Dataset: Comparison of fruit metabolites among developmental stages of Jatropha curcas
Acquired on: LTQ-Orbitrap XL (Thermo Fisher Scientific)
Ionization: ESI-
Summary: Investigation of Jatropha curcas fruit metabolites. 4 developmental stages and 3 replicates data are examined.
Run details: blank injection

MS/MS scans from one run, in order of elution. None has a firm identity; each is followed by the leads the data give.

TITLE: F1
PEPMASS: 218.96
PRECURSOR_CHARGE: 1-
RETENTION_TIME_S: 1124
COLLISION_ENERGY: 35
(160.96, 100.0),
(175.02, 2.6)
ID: Composition C8H5Cl2O3-; not identified further. A better scan would help confirm this.

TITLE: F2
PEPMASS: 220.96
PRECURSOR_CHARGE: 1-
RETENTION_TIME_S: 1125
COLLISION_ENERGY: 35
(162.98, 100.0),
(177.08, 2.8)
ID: Ion formula probably C8H5Cl2O3-. What was isolated is the M+2 isotope of that ion.

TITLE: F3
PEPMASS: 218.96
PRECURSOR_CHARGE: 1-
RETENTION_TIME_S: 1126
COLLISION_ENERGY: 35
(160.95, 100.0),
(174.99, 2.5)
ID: Ion formula probably C8H5Cl2O3-. A better scan would help confirm this.

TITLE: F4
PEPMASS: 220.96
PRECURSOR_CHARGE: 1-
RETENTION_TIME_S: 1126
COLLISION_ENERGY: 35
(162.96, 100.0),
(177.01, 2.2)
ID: Ion formula probably C8H5Cl2O3-. What was isolated is the M+2 isotope of that ion.

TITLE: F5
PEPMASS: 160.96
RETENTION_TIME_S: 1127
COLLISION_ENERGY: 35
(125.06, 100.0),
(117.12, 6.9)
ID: Ion formula probably C6H3Cl2O-. May be an in-source fragment.

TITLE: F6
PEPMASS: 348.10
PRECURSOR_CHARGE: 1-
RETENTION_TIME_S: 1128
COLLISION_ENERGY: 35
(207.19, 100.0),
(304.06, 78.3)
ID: Ion formula probably C16H18N3O4S-. A better scan would help confirm this.

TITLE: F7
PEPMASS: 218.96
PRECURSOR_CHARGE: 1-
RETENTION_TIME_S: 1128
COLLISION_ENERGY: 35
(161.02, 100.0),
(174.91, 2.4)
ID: Composition C8H5Cl2O3-; not identified further. A better scan would help confirm this.

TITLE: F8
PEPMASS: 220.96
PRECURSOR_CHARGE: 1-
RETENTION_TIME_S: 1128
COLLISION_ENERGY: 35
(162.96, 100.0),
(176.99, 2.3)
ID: Composition C8H5Cl2O3-; not identified further. What was isolated is the M+2 isotope of that ion.
